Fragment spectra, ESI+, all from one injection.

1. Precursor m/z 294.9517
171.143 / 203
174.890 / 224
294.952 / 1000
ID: Likely inorganic or metal-containing ion. A better scan would help confirm this. tR 15.9 min. Collision energy 25.

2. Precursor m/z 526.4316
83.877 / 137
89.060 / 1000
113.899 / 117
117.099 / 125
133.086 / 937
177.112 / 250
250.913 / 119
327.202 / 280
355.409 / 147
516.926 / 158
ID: Tentative composition C27H60NO8+. This spectrum alone may not be enough to confirm it. tR 15.9 min. Collision energy 25.
Possible structures for C27H56O8 [M+NH4]+ (probability): CCCCCCCCCCCCCOCCOCCOCCOCCOCCOCCOCCO, p=13% | CC(C)CCCCCCCCCCOCCOCCOCCOCCOCCOCCOCCO, p=10% | not listed, p=77%

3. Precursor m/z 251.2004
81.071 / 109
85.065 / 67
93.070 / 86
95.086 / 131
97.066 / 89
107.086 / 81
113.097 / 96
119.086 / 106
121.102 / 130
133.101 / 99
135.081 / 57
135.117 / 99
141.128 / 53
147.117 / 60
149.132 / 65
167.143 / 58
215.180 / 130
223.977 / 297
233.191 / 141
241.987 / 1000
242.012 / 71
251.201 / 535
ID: Ion formula C16H27O2+; adduct and structure open. tR 15.9 min. Collision energy 25.

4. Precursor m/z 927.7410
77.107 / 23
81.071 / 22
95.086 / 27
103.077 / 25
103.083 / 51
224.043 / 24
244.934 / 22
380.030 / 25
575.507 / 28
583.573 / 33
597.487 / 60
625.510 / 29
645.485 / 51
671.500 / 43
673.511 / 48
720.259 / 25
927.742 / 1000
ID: Ion formula C59H100NaO6+; adduct and structure open. A better scan would help confirm this. tR 15.9 min. Collision energy 25.

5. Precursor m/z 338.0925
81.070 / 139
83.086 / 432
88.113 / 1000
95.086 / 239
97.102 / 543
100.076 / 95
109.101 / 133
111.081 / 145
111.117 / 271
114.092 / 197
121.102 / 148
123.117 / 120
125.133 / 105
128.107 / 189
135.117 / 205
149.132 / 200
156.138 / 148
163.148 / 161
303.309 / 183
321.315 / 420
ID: Low-mass fragments fit 128.107 C7H14NO+, 125.133 C9H17+, 123.117 C9H15+, 121.102 C9H13+, 114.092 C6H12NO+, 111.117 C8H15+, 111.081 C7H11O+, 109.101 C8H13+, 100.076 C5H10NO+, 97.102 C7H13+, 95.086 C7H11+, 88.113 C5H14N+, 83.086 C6H11+, 81.070 C6H9+. The spectrum may be mixed. tR 15.9 min. Collision energy 25.

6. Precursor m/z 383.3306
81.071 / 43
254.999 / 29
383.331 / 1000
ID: Tentative composition C27H43O+. A better scan would help confirm this. tR 15.9 min. Collision energy 25.
Possible structures (probability): 3,5-cholestadien-7-one, CC(C)CCCC(C)C1CCC2C3C(=O)C=C4C=CCCC4(C)C3CCC12C as [M+H]+, p=35% | CC(C)CCCC(C)C1CCC2C3C(C=O)=C4C=CCCC4(C)C3CCC12C as [M+H]+, p=8% | 7-Oxocholesterol, CC(C)CCCC(C)C1CCC2C3C(=O)C=C4CC(O)CCC4(C)C3CCC12C as [M+H-H2O]+, p=4% | not listed, p=53%
Peaks: 383.331 precursor | 81.071 C6H9+

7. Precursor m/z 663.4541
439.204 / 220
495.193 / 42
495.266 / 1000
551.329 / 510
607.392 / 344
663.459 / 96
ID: [M+H]+ of C42H63O4P, probably Tris(2,4-di-tert-butylphenyl)phosphate, CC(C)(C)c1ccc(OP(=O)(Oc2ccc(C(C)(C)C)cc2C(C)(C)C)Oc2ccc(C(C)(C)C)cc2C(C)(C)C)c(C(C)(C)C)c1. tR 15.9 min. Collision energy 25.

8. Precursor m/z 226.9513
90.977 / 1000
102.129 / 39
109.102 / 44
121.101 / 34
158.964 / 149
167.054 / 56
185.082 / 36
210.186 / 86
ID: Likely salt cluster ion: C3HO4F3Na3+. tR 15.9 min. Collision energy 25.

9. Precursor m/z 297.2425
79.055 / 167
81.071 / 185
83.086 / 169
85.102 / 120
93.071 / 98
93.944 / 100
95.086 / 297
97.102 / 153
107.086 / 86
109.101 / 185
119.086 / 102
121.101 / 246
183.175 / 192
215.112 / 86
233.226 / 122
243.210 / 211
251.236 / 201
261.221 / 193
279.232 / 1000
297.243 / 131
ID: Ion formula C18H33O3+; adduct and structure open. tR 15.9 min. Collision energy 25.
Peaks: 297.243 precursor | 183.175 C12H23O+ | 121.101 C9H13+ | 119.086 C9H11+ | 109.101 C8H13+ | 107.086 C8H11+ | 97.102 C7H13+ | 95.086 C7H11+ | 93.071 C7H9+ | 85.102 C6H13+ | 83.086 C6H11+ | 81.071 C6H9+ | 79.055 C6H7+

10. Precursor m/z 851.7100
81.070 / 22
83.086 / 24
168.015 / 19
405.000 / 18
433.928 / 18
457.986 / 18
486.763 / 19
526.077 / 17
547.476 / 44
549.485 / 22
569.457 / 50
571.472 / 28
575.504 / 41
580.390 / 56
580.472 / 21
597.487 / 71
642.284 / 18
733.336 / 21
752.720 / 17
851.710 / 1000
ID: Tentative composition C53H96NaO6+. tR 16.0 min. Collision energy 25.
Peaks: 851.710 precursor | 597.487 C37H66NaO4+ | 580.472 C35H64O6+• | 571.472 C35H64NaO4+ | 569.457 C35H62NaO4+ | 547.476 C35H63O4+ | 83.086 C6H11+ | 81.070 C6H9+

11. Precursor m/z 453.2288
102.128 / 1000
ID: Low-mass fragments fit 102.128 C6H16N+. Tentative formulas, best first: C28H29N4O2+ (score 0.39, explains 74%). tR 16.0 min. Collision energy 25.

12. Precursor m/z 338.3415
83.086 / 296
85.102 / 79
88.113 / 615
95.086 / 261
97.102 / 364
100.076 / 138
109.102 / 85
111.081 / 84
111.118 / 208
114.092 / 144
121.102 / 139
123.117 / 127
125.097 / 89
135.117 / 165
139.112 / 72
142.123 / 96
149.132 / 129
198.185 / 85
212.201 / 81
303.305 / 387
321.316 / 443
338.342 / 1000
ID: Likely formula C22H43NO ([M+H]+, ion C22H44NO+). Class: Fatty Acyls. tR 16.0 min. Collision energy 25.
Peaks: 338.342 precursor | 321.316 C22H41O+ | 212.201 C13H26NO+ | 149.132 C11H17+ | 142.123 C8H16NO+ | 139.112 C9H15O+ | 135.117 C10H15+ | 125.097 C8H13O+ | 123.117 C9H15+ | 121.102 C9H13+ | 114.092 C6H12NO+ | 111.118 C8H15+ | 111.081 C7H11O+ | 109.102 C8H13+ | 100.076 C5H10NO+ | 97.102 C7H13+ | 95.086 C7H11+ | 88.113 C5H14N+ | 85.102 C6H13+ | 83.086 C6H11+

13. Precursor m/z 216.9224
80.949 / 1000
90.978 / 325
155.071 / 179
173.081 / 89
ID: Likely salt cluster ion: C2H2O4ClNa4+. tR 16.0 min. Collision energy 25.

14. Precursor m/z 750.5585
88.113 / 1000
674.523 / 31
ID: Low-mass fragments fit 88.113 C5H14N+. Tentative formulas, best first: C47H77NO4P+ (score 0.14, explains 81%). tR 16.0 min. Collision energy 25.

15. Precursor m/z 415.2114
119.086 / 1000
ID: Tentative composition C24H31O6+. tR 16.0 min. Collision energy 25.
Possible structures for C24H32O7 [M+H-H2O]+ (probability): Schizandrin, COc1cc2c(c(OC)c1OC)-c1c(cc(OC)c(OC)c1OC)CC(C)(O)C(C)C2, p=30% | not listed, p=70%
Peaks: 119.086 C9H11+

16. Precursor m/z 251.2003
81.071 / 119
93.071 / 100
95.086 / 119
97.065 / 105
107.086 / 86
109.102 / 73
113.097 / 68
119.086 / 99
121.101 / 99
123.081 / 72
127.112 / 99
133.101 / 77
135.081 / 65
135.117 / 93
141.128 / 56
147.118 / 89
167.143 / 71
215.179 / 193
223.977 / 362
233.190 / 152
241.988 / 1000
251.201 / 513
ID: Ion formula C16H27O2+; adduct and structure open. tR 16.0 min. Collision energy 25.

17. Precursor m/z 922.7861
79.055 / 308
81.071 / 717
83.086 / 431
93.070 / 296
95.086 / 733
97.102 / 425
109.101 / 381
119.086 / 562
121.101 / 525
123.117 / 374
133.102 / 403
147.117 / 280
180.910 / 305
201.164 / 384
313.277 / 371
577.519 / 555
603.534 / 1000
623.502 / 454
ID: Ion formula C59H104NO6+; adduct and structure open. Class: Glycerolipids. tR 16.0 min. Collision energy 25.
Peaks: 313.277 C22H35N+• | 201.164 C15H21+ | 147.117 C11H15+ | 133.102 C10H13+ | 123.117 C9H15+ | 121.101 C9H13+ | 119.086 C9H11+ | 109.101 C8H13+ | 97.102 C7H13+ | 95.086 C7H11+ | 93.070 C7H9+ | 83.086 C6H11+ | 81.071 C6H9+ | 79.055 C6H7+

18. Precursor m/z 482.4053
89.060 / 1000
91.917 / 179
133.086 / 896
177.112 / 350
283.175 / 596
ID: Tentatively CCCCCCCCCCCCCOCCOCCOCCOCCOCCOCCO or a related isomer (C25H52O7, [M+NH4]+). Class: Organooxygen compounds. tR 16.0 min. Collision energy 25.
Possible structures for C25H52O7 [M+NH4]+ (probability): CCCCCCCCCCCCCOCCOCCOCCOCCOCCOCCO, p=32% | not listed, p=68%

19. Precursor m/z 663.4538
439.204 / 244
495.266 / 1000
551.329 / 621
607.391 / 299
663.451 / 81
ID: [M+H]+ of C42H63O4P, probably Tris(2,4-di-tert-butylphenyl)phosphate, CC(C)(C)c1ccc(OP(=O)(Oc2ccc(C(C)(C)C)cc2C(C)(C)C)Oc2ccc(C(C)(C)C)cc2C(C)(C)C)c(C(C)(C)C)c1. tR 16.0 min. Collision energy 25.

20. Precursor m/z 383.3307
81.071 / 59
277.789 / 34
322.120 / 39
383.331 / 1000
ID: Ion formula C27H43O+; adduct and structure open. A better scan would help confirm this. tR 16.1 min. Collision energy 25.

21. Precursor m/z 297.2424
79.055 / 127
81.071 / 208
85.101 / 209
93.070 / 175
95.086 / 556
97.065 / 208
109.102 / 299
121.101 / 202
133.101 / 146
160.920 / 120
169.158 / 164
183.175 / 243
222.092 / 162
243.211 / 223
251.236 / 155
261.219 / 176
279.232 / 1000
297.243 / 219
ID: Ion formula C18H33O3+; adduct and structure open. tR 16.1 min. Collision energy 25.
Peaks: 297.243 precursor | 243.211 C18H27+ | 183.175 C12H23O+ | 133.101 C10H13+ | 121.101 C9H13+ | 109.102 C8H13+ | 97.065 C6H9O+ | 95.086 C7H11+ | 93.070 C7H9+ | 85.101 C6H13+ | 81.071 C6H9+ | 79.055 C6H7+

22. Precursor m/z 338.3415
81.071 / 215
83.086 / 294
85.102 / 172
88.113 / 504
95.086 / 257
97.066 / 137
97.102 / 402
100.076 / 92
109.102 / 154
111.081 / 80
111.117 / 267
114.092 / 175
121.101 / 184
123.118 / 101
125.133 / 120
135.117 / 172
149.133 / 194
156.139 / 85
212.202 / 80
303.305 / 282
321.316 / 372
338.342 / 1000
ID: Likely formula C22H43NO ([M+H]+, ion C22H44NO+). Class: Fatty Acyls. tR 16.1 min. Collision energy 25.
Peaks: 338.342 precursor | 321.316 C22H41O+ | 303.305 C22H39+ | 212.202 C13H26NO+ | 156.139 C9H18NO+ | 149.133 C11H17+ | 135.117 C10H15+ | 125.133 C9H17+ | 123.118 C9H15+ | 121.101 C9H13+ | 114.092 C6H12NO+ | 111.117 C8H15+ | 111.081 C7H11O+ | 109.102 C8H13+ | 100.076 C5H10NO+ | 97.102 C7H13+ | 97.066 C6H9O+ | 95.086 C7H11+ | 88.113 C5H14N+ | 85.102 C6H13+ | 83.086 C6H11+ | 81.071 C6H9+

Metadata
Organism or sample type: Homo sapiens
Mass spectrometer: Thermo Q Exactive Orbitrap
This injection: blank injection
Medium: DMEM with 10% fetal bovine serum
Strain: RCC4
Genotype: control shRNA (shNC)
Material: renal cancer cells
Extract: methanol-chloroform lipid extraction
Method: positive ion mode
Title: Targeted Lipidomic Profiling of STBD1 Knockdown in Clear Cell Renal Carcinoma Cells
